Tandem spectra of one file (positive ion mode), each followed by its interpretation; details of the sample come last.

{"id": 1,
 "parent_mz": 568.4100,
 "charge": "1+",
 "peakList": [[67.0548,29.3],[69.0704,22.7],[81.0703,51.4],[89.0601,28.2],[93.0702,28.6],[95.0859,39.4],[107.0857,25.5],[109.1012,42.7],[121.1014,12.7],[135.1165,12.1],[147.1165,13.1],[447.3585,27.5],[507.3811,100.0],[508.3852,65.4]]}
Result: Fragments with one fitting formula: 109.1012 C8H13+, 95.0859 C7H11+, 81.0703 C6H9+. No confident formula. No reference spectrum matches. Eluted at 496 s.

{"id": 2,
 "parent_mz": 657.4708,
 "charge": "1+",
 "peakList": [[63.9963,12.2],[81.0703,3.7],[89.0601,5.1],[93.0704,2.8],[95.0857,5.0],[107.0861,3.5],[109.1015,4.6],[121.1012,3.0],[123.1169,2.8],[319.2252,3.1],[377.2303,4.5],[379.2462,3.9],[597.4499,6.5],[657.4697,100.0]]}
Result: Fragments with one fitting formula: 109.1015 C8H13+, 95.0857 C7H11+, 89.0601 C4H9O2+. Often a marker: 89.0601 (polyethylene glycol unit); isomers are possible. No confident formula. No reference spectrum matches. Eluted at 496 s.

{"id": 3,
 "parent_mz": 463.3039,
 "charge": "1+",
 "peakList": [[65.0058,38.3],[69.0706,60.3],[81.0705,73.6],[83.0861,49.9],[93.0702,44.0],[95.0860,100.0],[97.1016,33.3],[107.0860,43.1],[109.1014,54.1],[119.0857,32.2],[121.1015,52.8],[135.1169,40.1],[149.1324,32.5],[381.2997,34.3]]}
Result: Fragments with one fitting formula: 95.0860 C7H11+, 81.0705 C6H9+, 69.0706 C5H9+. No confident formula. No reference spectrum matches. Eluted at 498 s.

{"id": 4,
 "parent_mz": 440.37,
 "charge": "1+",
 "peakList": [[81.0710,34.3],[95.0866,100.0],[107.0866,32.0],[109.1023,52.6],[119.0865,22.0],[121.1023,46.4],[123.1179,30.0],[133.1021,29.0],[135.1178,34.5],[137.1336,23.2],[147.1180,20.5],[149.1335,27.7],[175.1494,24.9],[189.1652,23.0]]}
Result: Fragments with one fitting formula: 109.1023 C8H13+, 107.0866 C8H11+, 95.0866 C7H11+. No confident formula. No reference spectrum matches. Eluted at 501 s.

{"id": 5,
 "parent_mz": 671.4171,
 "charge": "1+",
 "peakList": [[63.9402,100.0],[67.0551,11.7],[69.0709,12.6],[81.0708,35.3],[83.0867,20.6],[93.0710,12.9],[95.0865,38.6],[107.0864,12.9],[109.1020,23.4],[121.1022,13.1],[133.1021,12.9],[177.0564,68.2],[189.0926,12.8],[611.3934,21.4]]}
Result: Fragments with one fitting formula: 109.1020 C8H13+, 95.0865 C7H11+, 81.0708 C6H9+. No confident formula. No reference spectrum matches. Eluted at 502 s.

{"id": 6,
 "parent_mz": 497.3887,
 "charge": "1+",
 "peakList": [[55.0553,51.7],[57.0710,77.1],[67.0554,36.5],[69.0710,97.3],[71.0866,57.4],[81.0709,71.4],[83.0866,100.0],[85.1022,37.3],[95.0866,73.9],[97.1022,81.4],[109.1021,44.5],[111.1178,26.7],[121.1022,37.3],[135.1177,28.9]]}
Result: Fragments with one fitting formula: 97.1022 C7H13+, 95.0866 C7H11+, 83.0866 C6H11+. No confident formula. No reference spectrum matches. Eluted at 502 s.

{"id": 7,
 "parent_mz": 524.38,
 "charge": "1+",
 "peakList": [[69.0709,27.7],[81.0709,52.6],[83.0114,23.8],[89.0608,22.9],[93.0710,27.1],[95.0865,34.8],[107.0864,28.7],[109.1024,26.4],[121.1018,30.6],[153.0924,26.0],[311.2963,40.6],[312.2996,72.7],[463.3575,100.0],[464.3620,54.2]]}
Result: Fragments with one fitting formula: 107.0864 C8H11+, 95.0865 C7H11+, 81.0709 C6H9+. No confident formula. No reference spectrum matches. Eluted at 505 s.

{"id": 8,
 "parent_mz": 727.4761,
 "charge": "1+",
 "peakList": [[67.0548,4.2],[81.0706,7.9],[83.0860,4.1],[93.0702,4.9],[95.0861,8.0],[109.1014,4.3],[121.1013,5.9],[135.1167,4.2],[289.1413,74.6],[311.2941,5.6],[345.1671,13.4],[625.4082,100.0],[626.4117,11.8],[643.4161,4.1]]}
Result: Fragments with one fitting formula: 95.0861 C7H11+, 81.0706 C6H9+. No confident formula. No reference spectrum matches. Eluted at 511 s.

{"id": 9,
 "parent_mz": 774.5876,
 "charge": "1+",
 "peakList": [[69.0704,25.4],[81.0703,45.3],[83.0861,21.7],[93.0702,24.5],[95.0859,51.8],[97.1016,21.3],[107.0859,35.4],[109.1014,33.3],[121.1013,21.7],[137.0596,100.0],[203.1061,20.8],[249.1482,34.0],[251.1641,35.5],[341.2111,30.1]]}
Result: Fragments with one fitting formula: 107.0859 C8H11+, 95.0859 C7H11+, 81.0703 C6H9+. No confident formula. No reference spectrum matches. Eluted at 514 s.

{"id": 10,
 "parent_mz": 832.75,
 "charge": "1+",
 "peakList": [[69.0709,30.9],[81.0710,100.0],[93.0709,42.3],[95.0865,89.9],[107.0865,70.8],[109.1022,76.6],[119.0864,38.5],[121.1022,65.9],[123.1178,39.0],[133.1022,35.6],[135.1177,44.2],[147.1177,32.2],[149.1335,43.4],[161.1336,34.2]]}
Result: Fragments with one fitting formula: 109.1022 C8H13+, 107.0865 C8H11+, 95.0865 C7H11+. No confident formula. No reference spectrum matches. Eluted at 515 s.

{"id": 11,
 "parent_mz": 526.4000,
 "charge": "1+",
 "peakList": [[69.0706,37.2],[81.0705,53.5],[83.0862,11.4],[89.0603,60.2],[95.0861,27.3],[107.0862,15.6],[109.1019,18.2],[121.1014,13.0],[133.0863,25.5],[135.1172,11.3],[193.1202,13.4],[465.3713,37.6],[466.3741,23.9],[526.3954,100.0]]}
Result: Fragments with one fitting formula: 89.0603 C4H9O2+, 81.0705 C6H9+, 69.0706 C5H9+. Often a marker: 89.0603 (polyethylene glycol unit); isomers are possible. No confident formula. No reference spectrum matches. Eluted at 518 s.

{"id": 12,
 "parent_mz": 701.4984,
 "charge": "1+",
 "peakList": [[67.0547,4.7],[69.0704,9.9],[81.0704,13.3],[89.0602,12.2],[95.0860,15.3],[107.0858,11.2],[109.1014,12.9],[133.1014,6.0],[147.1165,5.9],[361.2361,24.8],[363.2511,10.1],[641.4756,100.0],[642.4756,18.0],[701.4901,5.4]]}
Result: Fragments with one fitting formula: 109.1014 C8H13+, 95.0860 C7H11+, 81.0704 C6H9+. No confident formula. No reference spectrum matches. Eluted at 518 s.

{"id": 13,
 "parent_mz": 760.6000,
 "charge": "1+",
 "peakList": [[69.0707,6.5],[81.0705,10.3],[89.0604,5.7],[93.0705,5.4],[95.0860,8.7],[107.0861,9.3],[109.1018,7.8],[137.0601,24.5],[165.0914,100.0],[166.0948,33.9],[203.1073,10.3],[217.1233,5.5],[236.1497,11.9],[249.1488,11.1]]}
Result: Fragments with one fitting formula: 107.0861 C8H11+, 95.0860 C7H11+, 81.0705 C6H9+. No confident formula. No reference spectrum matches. Eluted at 528 s.

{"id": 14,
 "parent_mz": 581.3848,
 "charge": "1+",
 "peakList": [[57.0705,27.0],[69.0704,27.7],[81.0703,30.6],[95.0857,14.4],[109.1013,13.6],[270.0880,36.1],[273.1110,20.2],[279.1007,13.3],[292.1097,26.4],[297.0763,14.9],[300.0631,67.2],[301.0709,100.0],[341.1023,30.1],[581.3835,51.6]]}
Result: Fragments with one fitting formula: 81.0703 C6H9+, 69.0704 C5H9+, 57.0705 C4H9+. No confident formula. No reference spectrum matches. Eluted at 539 s.

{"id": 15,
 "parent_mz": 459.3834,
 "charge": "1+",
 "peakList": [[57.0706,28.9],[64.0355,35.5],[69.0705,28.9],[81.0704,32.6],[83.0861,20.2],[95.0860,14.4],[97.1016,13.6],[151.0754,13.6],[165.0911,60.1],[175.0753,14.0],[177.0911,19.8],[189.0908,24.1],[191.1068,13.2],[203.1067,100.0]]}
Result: Fragments with one fitting formula: 81.0704 C6H9+, 69.0705 C5H9+, 57.0706 C4H9+. No confident formula. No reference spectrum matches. Eluted at 539 s.

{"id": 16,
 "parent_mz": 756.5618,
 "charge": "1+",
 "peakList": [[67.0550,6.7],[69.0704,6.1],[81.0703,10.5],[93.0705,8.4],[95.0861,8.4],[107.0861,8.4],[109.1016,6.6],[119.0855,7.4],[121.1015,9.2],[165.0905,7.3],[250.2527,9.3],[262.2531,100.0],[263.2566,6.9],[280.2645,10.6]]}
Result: Fragments with one fitting formula: 95.0861 C7H11+, 93.0705 C7H9+, 81.0703 C6H9+. No confident formula. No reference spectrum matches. Eluted at 541 s.

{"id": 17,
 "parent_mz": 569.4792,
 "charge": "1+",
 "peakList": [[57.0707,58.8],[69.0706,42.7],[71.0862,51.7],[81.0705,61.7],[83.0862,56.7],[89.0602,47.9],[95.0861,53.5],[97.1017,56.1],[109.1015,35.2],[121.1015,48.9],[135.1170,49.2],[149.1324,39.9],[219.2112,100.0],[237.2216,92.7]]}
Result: Fragments with one fitting formula: 83.0862 C6H11+, 81.0705 C6H9+, 57.0707 C4H9+. No confident formula. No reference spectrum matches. Eluted at 543 s.

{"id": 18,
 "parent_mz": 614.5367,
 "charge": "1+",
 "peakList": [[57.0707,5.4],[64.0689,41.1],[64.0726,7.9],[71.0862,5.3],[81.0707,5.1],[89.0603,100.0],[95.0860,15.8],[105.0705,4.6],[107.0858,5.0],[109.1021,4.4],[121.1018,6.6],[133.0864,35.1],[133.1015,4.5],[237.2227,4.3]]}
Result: Fragments with one fitting formula: 95.0860 C7H11+, 89.0603 C4H9O2+, 57.0707 C4H9+. Often a marker: 89.0603 (polyethylene glycol unit); isomers are possible. No confident formula. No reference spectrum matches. Eluted at 543 s.

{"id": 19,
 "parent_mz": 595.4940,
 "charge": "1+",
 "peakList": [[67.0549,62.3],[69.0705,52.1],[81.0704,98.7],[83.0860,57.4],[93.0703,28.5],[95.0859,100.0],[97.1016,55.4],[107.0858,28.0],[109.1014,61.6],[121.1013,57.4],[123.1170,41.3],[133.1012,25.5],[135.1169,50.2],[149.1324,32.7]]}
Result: Fragments with one fitting formula: 95.0859 C7H11+, 81.0704 C6H9+, 67.0549 C5H7+. No confident formula. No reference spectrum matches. Eluted at 545 s.

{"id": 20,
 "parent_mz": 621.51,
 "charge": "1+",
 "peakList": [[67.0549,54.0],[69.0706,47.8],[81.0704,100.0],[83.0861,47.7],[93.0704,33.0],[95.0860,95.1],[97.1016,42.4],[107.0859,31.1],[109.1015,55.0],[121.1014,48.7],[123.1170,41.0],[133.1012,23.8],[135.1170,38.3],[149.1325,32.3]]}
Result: Fragments with one fitting formula: 109.1015 C8H13+, 95.0860 C7H11+, 81.0704 C6H9+. No confident formula. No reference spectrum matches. Eluted at 549 s.

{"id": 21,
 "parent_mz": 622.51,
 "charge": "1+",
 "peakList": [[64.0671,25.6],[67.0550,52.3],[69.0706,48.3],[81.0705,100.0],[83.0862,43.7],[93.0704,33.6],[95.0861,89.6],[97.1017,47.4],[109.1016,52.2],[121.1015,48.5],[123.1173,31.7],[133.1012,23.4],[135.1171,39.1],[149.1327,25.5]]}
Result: Fragments with one fitting formula: 95.0861 C7H11+, 81.0705 C6H9+, 67.0550 C5H7+. No confident formula. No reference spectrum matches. Eluted at 550 s.

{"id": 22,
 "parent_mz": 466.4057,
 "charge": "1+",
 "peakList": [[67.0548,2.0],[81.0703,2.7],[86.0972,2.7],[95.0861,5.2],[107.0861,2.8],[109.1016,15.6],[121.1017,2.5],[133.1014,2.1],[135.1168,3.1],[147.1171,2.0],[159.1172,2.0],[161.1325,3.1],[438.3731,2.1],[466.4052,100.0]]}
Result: Fragments with one fitting formula: 161.1325 C12H17+, 109.1016 C8H13+, 95.0861 C7H11+. No confident formula. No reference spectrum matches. Eluted at 550 s.

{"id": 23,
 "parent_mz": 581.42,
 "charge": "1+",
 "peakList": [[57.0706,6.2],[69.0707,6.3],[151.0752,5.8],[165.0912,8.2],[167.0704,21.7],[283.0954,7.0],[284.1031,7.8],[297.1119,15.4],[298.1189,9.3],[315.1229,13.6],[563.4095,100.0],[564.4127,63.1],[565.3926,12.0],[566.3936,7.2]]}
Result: Fragments with one fitting formula: 69.0707 C5H9+, 57.0706 C4H9+. No confident formula. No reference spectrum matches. Eluted at 554 s.

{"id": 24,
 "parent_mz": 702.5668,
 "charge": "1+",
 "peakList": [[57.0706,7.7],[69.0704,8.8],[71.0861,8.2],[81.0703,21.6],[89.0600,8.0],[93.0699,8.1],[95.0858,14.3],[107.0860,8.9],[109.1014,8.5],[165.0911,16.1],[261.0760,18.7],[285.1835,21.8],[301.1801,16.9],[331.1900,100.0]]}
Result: Fragments with one fitting formula: 107.0860 C8H11+, 95.0858 C7H11+, 81.0703 C6H9+. No confident formula. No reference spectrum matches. Eluted at 555 s.

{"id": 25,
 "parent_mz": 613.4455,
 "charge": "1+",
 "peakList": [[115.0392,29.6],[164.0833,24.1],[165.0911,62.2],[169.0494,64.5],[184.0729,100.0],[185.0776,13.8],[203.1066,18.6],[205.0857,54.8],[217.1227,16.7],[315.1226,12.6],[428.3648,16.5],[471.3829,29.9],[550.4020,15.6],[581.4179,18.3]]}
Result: Fragments with one fitting formula: 115.0392 C5H7O3+. No confident formula. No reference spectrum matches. Eluted at 572 s.

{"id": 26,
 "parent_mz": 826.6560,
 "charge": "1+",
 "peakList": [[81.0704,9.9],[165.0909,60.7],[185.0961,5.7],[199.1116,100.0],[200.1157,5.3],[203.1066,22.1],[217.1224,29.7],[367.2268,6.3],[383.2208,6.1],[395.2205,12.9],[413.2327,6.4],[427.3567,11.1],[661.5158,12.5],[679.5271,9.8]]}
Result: Fragments with one fitting formula: 81.0704 C6H9+. No confident formula. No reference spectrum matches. Eluted at 579 s.

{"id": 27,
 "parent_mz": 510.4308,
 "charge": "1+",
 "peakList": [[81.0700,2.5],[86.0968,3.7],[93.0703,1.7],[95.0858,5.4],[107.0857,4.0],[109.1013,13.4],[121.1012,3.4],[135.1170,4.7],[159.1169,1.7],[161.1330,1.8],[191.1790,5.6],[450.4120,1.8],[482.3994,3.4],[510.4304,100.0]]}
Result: Fragments with one fitting formula: 109.1013 C8H13+, 107.0857 C8H11+, 95.0858 C7H11+. No confident formula. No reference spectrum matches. Eluted at 585 s.

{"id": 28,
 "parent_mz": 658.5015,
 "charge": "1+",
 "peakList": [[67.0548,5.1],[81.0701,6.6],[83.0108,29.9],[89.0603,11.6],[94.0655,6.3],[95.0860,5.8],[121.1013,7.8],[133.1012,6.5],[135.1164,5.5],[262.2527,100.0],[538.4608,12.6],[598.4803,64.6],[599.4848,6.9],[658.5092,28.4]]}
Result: Fragments with one fitting formula: 94.0655 C6H8N+, 89.0603 C4H9O2+, 81.0701 C6H9+. No confident formula. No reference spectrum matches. Eluted at 586 s.

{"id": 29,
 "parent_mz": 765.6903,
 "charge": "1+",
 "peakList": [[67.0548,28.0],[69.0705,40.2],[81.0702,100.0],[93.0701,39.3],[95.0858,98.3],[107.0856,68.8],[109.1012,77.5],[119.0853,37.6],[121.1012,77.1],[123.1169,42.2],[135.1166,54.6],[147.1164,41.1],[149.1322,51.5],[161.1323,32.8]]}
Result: Fragments with one fitting formula: 109.1012 C8H13+, 95.0858 C7H11+, 81.0702 C6H9+. No confident formula. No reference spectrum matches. Eluted at 614 s.

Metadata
Organism: Euphorbiaceae
Instrument: Q-Exactive Plus
Preparation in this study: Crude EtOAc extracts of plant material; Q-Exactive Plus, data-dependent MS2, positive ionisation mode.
Method: Q-Exactive Plus, ddMS2, positive mode
Setting: New Caledonia
Extract: ethyl acetate
Material: plant crude extract
Data set: New Caledonian Euphorbiaceae part1
Tags: euphorbiaceae, new-caledonia
Accession: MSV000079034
